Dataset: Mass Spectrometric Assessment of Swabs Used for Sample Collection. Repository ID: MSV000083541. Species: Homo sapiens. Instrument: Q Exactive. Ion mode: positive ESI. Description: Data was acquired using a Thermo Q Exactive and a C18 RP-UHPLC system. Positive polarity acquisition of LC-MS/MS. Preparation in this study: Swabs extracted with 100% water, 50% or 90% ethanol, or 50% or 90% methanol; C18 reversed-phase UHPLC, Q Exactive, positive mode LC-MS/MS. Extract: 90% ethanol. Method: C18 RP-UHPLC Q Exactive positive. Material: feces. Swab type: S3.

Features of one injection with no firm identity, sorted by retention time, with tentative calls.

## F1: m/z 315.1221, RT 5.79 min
60.0450:130 81.0703:44[C6H9+] 105.0338:205[C7H5O+] 149.0601:999[C9H9O2+] 150.0633:51 266.2479:84
Identity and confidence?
Tentatively Diethylene glycol dibenzoate, O=C(OCCOCCOC(=O)c1ccccc1)c1ccccc1 (C18H18O5, [M+H]+).
Ranked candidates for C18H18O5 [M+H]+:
- 58% Diethylene glycol dibenzoate, O=C(OCCOCCOC(=O)c1ccccc1)c1ccccc1
- 42% none of these

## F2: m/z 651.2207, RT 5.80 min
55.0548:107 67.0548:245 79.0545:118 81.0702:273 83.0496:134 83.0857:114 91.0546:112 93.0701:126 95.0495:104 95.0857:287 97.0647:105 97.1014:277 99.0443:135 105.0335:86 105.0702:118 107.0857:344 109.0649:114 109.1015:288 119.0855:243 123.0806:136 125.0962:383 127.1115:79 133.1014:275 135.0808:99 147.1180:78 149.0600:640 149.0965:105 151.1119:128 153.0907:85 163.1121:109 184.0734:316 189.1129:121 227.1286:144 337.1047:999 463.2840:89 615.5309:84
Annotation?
Low-mass fragments fit 163.1121 C11H15O+, 151.1119 C10H15O+, 149.0965 C10H13O+, 135.0808 C9H11O+, 133.1014 C10H13+, 123.0806 C8H11O+, 119.0855 C9H11+, 109.1015 C8H13+, 109.0649 C7H9O+, 107.0857 C8H11+, 105.0702 C8H9+, 99.0443 C5H7O2+, 97.1014 C7H13+, 95.0857 C7H11+, 95.0495 C6H7O+, 93.0701 C7H9+, 91.0546 C7H7+, 83.0857 C6H11+, 83.0496 C5H7O+, 81.0702 C6H9+, 79.0545 C6H7+, 67.0548 C5H7+, 55.0548 C4H7+. Formula candidates: C31H40O13P+ (score 0.13, explains 100%).

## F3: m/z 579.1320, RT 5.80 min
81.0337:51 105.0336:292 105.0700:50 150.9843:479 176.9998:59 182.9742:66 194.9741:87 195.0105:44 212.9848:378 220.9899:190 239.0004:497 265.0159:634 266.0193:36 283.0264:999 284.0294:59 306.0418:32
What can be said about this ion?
Low-mass fragments fit 81.0337 C5H5O+. Formula candidates: C30H27O10S+ (score 0.15, explains 93%).

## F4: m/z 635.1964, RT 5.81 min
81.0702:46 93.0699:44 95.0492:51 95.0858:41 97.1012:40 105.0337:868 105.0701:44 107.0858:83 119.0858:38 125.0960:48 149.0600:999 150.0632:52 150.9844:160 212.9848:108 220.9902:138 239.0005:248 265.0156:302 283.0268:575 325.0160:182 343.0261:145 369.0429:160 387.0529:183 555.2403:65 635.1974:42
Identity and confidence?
Low-mass fragments fit 107.0858 C8H11+, 95.0492 C6H7O+.

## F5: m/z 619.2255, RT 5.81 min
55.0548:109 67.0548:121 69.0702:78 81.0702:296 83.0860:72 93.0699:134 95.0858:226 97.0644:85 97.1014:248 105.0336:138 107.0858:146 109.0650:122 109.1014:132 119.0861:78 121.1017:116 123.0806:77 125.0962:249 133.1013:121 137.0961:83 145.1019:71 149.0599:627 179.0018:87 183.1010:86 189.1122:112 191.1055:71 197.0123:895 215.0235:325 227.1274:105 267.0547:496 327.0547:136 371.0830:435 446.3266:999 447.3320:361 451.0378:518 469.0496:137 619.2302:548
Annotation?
Low-mass fragments fit 145.1019 C11H13+, 137.0961 C9H13O+, 133.1013 C10H13+, 123.0806 C8H11O+, 119.0861 C9H11+, 109.1014 C8H13+, 109.0650 C7H9O+, 107.0858 C8H11+, 97.1014 C7H13+, 95.0858 C7H11+, 93.0699 C7H9+, 83.0860 C6H11+, 81.0702 C6H9+, 69.0702 C5H9+, 67.0548 C5H7+, 55.0548 C4H7+.

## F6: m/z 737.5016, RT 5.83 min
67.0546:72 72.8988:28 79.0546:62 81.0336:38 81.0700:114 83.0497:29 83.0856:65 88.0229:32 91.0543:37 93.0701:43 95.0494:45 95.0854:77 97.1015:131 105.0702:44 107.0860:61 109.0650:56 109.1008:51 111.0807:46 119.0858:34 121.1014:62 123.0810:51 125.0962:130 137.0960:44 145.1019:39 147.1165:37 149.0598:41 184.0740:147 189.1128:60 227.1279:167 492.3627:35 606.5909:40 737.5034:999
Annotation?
Low-mass fragments fit 147.1165 C11H15+, 145.1019 C11H13+, 123.0810 C8H11O+, 119.0858 C9H11+, 111.0807 C7H11O+, 109.1008 C8H13+, 109.0650 C7H9O+, 107.0860 C8H11+, 105.0702 C8H9+, 97.1015 C7H13+, 95.0854 C7H11+, 95.0494 C6H7O+, 93.0701 C7H9+, 91.0543 C7H7+, 83.0856 C6H11+, 83.0497 C5H7O+, 81.0700 C6H9+, 81.0336 C5H5O+, 79.0546 C6H7+, 67.0546 C5H7+. Formula candidates: C45H69O8+ (score 0.08, explains 100%).

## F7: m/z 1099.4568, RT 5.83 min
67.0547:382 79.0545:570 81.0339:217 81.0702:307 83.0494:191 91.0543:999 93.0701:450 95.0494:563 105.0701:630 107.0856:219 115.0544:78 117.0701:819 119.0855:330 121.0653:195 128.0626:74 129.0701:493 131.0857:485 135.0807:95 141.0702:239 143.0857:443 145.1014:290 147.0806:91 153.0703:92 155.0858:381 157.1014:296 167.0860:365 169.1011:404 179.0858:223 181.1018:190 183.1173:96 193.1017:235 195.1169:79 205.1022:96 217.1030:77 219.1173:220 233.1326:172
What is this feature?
Low-mass fragments fit 169.1011 C13H13+, 157.1014 C12H13+, 155.0858 C12H11+, 145.1014 C11H13+, 143.0857 C11H11+, 141.0702 C11H9+, 135.0807 C9H11O+, 131.0857 C10H11+, 129.0701 C10H9+, 121.0653 C8H9O+, 119.0855 C9H11+, 117.0701 C9H9+, 115.0544 C9H7+, 107.0856 C8H11+, 105.0701 C8H9+, 95.0494 C6H7O+, 93.0701 C7H9+, 91.0543 C7H7+, 83.0494 C5H7O+, 81.0702 C6H9+, 81.0339 C5H5O+, 79.0545 C6H7+, 67.0547 C5H7+.

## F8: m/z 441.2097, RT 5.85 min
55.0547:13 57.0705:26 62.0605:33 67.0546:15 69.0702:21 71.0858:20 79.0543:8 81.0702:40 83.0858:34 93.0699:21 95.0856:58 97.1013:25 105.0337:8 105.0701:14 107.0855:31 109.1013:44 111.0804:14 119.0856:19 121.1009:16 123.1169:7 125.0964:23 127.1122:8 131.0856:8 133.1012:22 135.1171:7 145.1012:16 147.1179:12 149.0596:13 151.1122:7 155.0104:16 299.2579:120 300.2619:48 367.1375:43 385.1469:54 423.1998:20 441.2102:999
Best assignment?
Precursor loses H2O to 423.1998, C4H8 to 385.1469. Low-mass fragments fit 151.1122 C10H15O+, 145.1012 C11H13+, 135.1171 C10H15+, 133.1012 C10H13+, 131.0856 C10H11+, 127.1122 C8H15O+, 123.1169 C9H15+, 119.0856 C9H11+, 111.0804 C7H11O+, 109.1013 C8H13+, 107.0855 C8H11+, 105.0701 C8H9+, 97.1013 C7H13+, 95.0856 C7H11+, 93.0699 C7H9+, 83.0858 C6H11+, 81.0702 C6H9+, 79.0543 C6H7+, 71.0858 C5H11+, 69.0702 C5H9+, 67.0546 C5H7+, 62.0605 C2H8NO+, 57.0705 C4H9+, 55.0547 C4H7+.

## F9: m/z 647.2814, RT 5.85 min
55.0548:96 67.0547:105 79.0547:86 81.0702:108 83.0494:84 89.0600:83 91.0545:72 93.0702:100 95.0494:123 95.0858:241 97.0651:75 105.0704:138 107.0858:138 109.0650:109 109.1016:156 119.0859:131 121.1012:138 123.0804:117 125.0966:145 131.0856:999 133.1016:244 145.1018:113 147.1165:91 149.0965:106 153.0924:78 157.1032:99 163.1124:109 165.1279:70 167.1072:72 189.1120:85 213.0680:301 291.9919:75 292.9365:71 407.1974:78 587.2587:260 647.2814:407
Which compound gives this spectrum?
Low-mass fragments fit 165.1279 C11H17O+, 163.1124 C11H15O+, 149.0965 C10H13O+, 147.1165 C11H15+, 145.1018 C11H13+, 133.1016 C10H13+, 131.0856 C10H11+, 119.0859 C9H11+, 109.1016 C8H13+, 109.0650 C7H9O+, 107.0858 C8H11+, 105.0704 C8H9+, 97.0651 C6H9O+, 95.0858 C7H11+, 95.0494 C6H7O+, 93.0702 C7H9+, 91.0545 C7H7+, 89.0600 C4H9O2+, 83.0494 C5H7O+, 81.0702 C6H9+, 79.0547 C6H7+, 67.0547 C5H7+, 55.0548 C4H7+.

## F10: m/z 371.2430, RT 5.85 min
55.0548:161[C4H7+] 57.0341:30 57.0705:999[C4H9+] 67.0547:178[C5H7+] 69.0339:50[C4H5O+] 69.0703:47[C5H9+] 79.0546:65[C6H7+] 81.0702:85[C6H9+] 83.0858:197[C6H11+] 93.0701:55[C7H9+] 95.0857:35 97.1014:729[C7H13+] 105.0336:88[C7H5O+] 107.0857:192[C8H11+] 109.1014:205[C8H13+] 125.0963:779 127.1119:496[C8H15O+] 135.0805:63[C9H11O+] 143.1069:44[C8H15O2+] 149.0601:76[C9H9O2+] 153.0914:56[C9H13O2+] 171.1020:97[C9H15O3+] 189.1125:524[C9H17O4+] 227.0591:54 227.1282:168[C12H19O4+] 245.0697:81 263.0807:35 301.0959:50 353.1765:35 371.2425:419[C20H35O6+ precursor]
What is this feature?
Tentative composition C20H35O6+.

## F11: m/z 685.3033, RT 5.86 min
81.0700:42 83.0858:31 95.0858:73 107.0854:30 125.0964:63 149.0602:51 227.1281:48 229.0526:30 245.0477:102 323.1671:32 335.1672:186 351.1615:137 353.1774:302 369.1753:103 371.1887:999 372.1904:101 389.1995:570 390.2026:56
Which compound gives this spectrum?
Low-mass fragments fit 95.0858 C7H11+.

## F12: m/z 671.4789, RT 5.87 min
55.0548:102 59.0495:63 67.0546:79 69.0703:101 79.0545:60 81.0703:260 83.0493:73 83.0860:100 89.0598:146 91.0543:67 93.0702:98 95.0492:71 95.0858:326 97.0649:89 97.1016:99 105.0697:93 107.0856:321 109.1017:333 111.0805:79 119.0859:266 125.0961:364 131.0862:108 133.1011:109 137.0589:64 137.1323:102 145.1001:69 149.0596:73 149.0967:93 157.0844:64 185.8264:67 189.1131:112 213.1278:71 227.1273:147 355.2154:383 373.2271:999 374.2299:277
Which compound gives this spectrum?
Low-mass fragments fit 149.0967 C10H13O+, 137.1323 C10H17+, 133.1011 C10H13+, 131.0862 C10H11+, 119.0859 C9H11+, 111.0805 C7H11O+, 109.1017 C8H13+, 107.0856 C8H11+, 105.0697 C8H9+, 97.1016 C7H13+, 97.0649 C6H9O+, 95.0858 C7H11+, 95.0492 C6H7O+, 93.0702 C7H9+, 91.0543 C7H7+, 89.0598 C4H9O2+, 83.0860 C6H11+, 83.0493 C5H7O+, 81.0703 C6H9+, 79.0545 C6H7+, 69.0703 C5H9+, 67.0546 C5H7+, 59.0495 C3H7O+, 55.0548 C4H7+. Formula candidates: C43H63N2O4+ (score 0.09, explains 94%).

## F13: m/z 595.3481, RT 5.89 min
55.0549:257[C4H7+] 67.0546:211[C5H7+] 69.0340:80[C4H5O+] 69.0703:182[C5H9+] 79.0546:213[C6H7+] 81.0702:360[C6H9+] 83.0857:334[C6H11+] 89.0600:202[C4H9O2+] 91.0546:87[C7H7+] 93.0700:406[C7H9+] 95.0491:89[C6H7O+] 95.0857:448[C7H11+] 97.1013:747[C7H13+] 107.0493:79[C7H7O+] 107.0858:489[C8H11+] 109.0655:88[C7H9O+] 109.1014:216[C8H13+] 119.0858:198[C9H11+] 121.1016:275 123.0805:105[C8H11O+] 125.0963:999 133.1014:199[C10H13+] 135.0803:94[C9H11O+] 135.1171:503[C10H15+] 145.1014:291[C11H13+] 151.1121:92[C10H15O+] 153.0912:295[C9H13O2+] 163.1122:821[C11H15O+] 179.1067:96[C11H15O2+] 181.1225:199[C11H17O2+] 189.1124:688[C9H17O4+] 227.1277:839[C12H19O4+] 228.1313:98 351.2150:196 369.2282:316[C20H33O6+] 595.3492:675[C32H51O10+ precursor]
What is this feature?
C32H51O10+; most likely C32H50O10 as [M+H]+. No structure assigned.

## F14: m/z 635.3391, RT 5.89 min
55.0548:95[C4H7+] 67.0546:74[C5H7+] 79.0545:84[C6H7+] 81.0701:209[C6H9+] 83.0493:59[C5H7O+] 83.0856:101[C6H11+] 89.0599:245[C4H9O2+] 93.0699:158[C7H9+] 95.0856:159[C7H11+] 97.1014:206[C7H13+] 105.0703:68[C8H9+] 107.0858:163[C8H11+] 109.0642:42[C7H9O+] 109.1016:87[C8H13+] 110.1062:50 111.0809:55[C7H11O+] 119.0858:89[C9H11+] 121.1010:49 123.0807:83[C8H11O+] 125.0964:229 133.1013:60[C10H13+] 135.0805:59[C9H11O+] 135.1172:88[C10H15+] 145.1011:60[C11H13+] 149.0594:84[C9H9O2+] 163.1120:176[C11H15O+] 184.0743:47 189.1129:100[C9H17O4+] 227.1280:262[C12H19O4+] 249.1098:999[C12H18NaO4+] 409.2214:216 430.4972:49 447.2359:284[C23H36NaO7+] 495.6649:51 520.5336:45 635.3397:894[C32H52NaO11+ precursor]
Annotation?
C32H52NaO11+; most likely C32H52O11 as [M+Na]+. No structure assigned. Another ion of the same compound would help confirm this.

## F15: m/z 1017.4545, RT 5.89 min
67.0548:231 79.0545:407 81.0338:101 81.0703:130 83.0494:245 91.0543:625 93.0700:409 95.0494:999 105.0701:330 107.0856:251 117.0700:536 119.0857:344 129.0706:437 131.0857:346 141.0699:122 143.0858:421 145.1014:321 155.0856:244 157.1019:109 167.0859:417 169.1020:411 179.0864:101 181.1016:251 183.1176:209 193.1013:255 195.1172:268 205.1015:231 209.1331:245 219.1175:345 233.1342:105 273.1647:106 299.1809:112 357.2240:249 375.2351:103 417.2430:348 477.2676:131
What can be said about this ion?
Low-mass fragments fit 169.1020 C13H13+, 157.1019 C12H13+, 155.0856 C12H11+, 145.1014 C11H13+, 143.0858 C11H11+, 141.0699 C11H9+, 131.0857 C10H11+, 129.0706 C10H9+, 119.0857 C9H11+, 117.0700 C9H9+, 107.0856 C8H11+, 105.0701 C8H9+, 95.0494 C6H7O+, 93.0700 C7H9+, 91.0543 C7H7+, 83.0494 C5H7O+, 81.0703 C6H9+, 81.0338 C5H5O+, 79.0545 C6H7+, 67.0548 C5H7+.
